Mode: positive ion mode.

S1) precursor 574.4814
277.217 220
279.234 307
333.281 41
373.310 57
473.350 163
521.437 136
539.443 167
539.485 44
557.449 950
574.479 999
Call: Ion formula C36H64NO4+; adduct and structure open. Eluted at 222 s.

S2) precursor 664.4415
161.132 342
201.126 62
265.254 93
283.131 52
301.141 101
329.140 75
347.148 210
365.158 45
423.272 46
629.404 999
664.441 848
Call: Ion formula probably C37H62NO9+. Eluted at 223 s.
Assigned peaks: 161.132 C12H17+; 201.126 C14H17O+; 265.254 C18H33O+; 329.140 C19H21O5+; 347.148 C19H23O6+; 423.272 C24H39O6+; 629.404 C37H57O8+ loss of H2O + NH3; 664.441 C37H62NO9+ precursor

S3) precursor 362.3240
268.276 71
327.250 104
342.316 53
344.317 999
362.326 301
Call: Ion formula probably C20H44NO4+. Eluted at 224 s.
Assigned peaks: 344.317 C20H42NO3+ loss of H2O; 362.326 C20H44NO4+ precursor

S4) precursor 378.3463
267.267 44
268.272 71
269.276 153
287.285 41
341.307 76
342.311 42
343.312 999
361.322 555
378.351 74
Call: Mass differences fit NH3 to 361.322, H2O + NH3 to 343.312. Candidate ion formulas, none certain: C23H44N3O+ 0.92. The first would be C23H43N3O as [M+H]+. Under C23H44N3O+: assigned ions: 361.322 C23H41N2O+, 343.312 C23H39N2+. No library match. Eluted at 225 s.

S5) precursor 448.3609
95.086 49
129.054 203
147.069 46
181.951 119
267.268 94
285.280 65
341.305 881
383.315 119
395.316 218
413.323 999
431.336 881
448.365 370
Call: Ion formula C24H50NO6+; adduct and structure open. Likely class: Glycerolipids. Eluted at 225 s.
Assigned peaks: 95.086 C7H11+; 129.054 C6H9O3+; 267.268 C18H35O+ loss of C6H15NO5; 285.280 C18H37O2+ loss of C6H13NO4; 341.305 C21H41O3+ loss of C3H9NO3; 383.315 C23H43O4+ loss of CH7NO2; 395.316 C24H43O4+ loss of 2 H2O + NH3; 431.336 C24H47O6+ loss of NH3; 448.365 C24H50NO6+ precursor

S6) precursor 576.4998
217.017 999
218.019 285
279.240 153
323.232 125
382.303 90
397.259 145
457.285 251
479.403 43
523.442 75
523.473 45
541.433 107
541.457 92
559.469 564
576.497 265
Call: Ion formula C36H66NO4+; adduct and structure open. This scan alone may not settle the call. Eluted at 225 s.

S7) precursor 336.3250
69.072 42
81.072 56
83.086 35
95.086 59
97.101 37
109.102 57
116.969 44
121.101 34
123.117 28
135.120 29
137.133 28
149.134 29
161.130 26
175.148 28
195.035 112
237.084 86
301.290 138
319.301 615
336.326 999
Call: Ion formula probably C22H42NO+. Eluted at 237 s.
Assigned peaks: 83.086 C6H11+; 95.086 C7H11+; 97.101 C7H13+; 109.102 C8H13+; 121.101 C9H13+; 123.117 C9H15+; 137.133 C10H17+ loss of C12H25NO; 149.134 C11H17+ loss of C11H25NO; 175.148 C13H19+ loss of C9H23NO; 301.290 C22H37+ loss of H2O + NH3; 319.301 C22H39O+ loss of NH3; 336.326 C22H42NO+ precursor

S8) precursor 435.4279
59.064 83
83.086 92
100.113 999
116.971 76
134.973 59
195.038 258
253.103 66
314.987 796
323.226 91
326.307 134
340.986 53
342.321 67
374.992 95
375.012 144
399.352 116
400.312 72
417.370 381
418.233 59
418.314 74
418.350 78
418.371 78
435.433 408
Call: Ion formula probably C28H55N2O+. This scan alone may not settle the call. Eluted at 238 s.

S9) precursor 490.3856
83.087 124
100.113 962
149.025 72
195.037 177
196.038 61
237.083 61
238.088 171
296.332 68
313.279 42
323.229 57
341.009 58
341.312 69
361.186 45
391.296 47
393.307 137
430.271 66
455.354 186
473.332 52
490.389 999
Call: C30H52NO4+; most likely C30H51NO4 as [M+H]+. No structure assigned. Likely class: Steroids and steroid derivatives. This scan alone may not settle the call. Eluted at 238 s.
Assigned peaks: 83.087 C6H11+; 100.113 C6H14N+; 149.025 C8H5O3+; 296.332 C20H42N+ loss of C10H10O4; 455.354 C30H47O3+ loss of H2O + NH3; 490.389 C30H52NO4+ precursor

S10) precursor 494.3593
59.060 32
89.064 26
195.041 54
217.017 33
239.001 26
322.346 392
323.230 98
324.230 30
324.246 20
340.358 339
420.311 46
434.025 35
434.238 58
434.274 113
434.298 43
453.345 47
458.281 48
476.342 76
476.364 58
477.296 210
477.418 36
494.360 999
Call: Probably LPE O-20:1, C25H52NO6P, as [M+H]+. Eluted at 238 s.

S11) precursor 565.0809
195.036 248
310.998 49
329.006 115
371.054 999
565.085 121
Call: Candidate ion formulas, none certain: C27H22N2O8PS+ 0.13. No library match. Eluted at 241 s.

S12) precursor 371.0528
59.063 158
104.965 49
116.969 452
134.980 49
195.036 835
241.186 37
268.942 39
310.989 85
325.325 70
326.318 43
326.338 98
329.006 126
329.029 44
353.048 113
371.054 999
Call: Likely metal adduct ion. Eluted at 242 s.

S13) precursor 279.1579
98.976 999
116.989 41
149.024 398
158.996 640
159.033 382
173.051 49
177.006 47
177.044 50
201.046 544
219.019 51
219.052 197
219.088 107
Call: Probably not a sample metabolite as such: calcium adduct ion, CaC10H27N2O4+. Eluted at 245 s.

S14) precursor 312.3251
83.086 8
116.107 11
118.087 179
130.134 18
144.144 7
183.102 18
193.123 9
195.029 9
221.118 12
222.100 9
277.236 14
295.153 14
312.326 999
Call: No confident formula. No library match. Eluted at 245 s.

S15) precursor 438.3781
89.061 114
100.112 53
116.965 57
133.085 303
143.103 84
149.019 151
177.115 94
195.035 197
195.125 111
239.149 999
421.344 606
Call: Low-mass fragments fit 100.112 C6H14N+, 89.061 C4H9O2+. No confident formula. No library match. Eluted at 245 s.

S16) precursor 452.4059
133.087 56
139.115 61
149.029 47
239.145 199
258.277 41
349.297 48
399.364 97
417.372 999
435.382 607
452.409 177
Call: C28H54NO3+; most likely C28H50O3 as [M+NH4]+. No structure assigned. Eluted at 246 s.
Chance of each structure for C28H50O3 [M+NH4]+: 15-(5-nonylfuran-2-yl)pentadecanoic acid, CCCCCCCCCc1ccc(CCCCCCCCCCCCCCC(=O)O)o1 (0.40); none of these (0.60)
Assigned peaks: 399.364 C28H47O+ loss of 2 H2O + NH3; 417.372 C28H49O2+ loss of H2O + NH3; 435.382 C28H51O3+ loss of NH3; 452.409 C28H54NO3+ precursor

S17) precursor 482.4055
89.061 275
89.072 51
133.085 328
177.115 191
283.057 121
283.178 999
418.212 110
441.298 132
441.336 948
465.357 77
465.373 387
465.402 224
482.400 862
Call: Low-mass fragments fit 89.072 C3H9N2O+, 89.061 C4H9O2+. No confident formula. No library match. Eluted at 246 s.

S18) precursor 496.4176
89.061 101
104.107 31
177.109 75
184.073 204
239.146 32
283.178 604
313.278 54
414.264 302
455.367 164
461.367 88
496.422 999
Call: Low-mass fragments fit 104.107 C5H14NO+, 89.061 C4H9O2+. No confident formula. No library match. Eluted at 246 s.

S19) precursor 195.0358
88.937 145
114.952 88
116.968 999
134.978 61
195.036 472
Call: Likely inorganic or metal-containing ion. Eluted at 247 s.

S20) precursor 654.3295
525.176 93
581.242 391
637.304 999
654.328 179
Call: Ion formula probably C33H54NO8P2+. Eluted at 248 s.
Chance of each structure for C33H50O8P2 [M+NH4]+: CC(C)(C)c1ccc(OP2(=O)OCC3(CO2)COP(=O)(Oc2ccc(C(C)(C)C)cc2C(C)(C)C)OC3)c(C(C)(C)C)c1 (0.21); none of these (0.79)
Assigned peaks: 581.242 C29H43O8P2+ loss of C4H11N; 637.304 C33H51O8P2+ loss of NH3; 654.328 C33H54NO8P2+ precursor

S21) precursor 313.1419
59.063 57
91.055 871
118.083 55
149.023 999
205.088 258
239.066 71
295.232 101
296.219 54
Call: Candidate ion formulas, none certain: C19H21O4+ 0.71. The first would be C19H20O4 as [M+H]+. Under C19H21O4+: peaks explained: 205.088 C12H13O3+, 149.023 C8H5O3+, 91.055 C7H7+. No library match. Eluted at 250 s.

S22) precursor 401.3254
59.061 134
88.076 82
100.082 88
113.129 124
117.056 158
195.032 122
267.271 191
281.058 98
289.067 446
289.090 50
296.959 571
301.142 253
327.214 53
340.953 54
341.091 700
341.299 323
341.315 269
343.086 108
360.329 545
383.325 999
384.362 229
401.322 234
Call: Low-mass fragments fit 88.076 C4H10NO+, 59.061 C2H7N2+. No confident formula. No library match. Eluted at 253 s.

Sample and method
Sample origin: Homo sapiens
Sample metadata: material: fasted plasma; clinical group: healthy control; method: positive mode QTOF
Dataset: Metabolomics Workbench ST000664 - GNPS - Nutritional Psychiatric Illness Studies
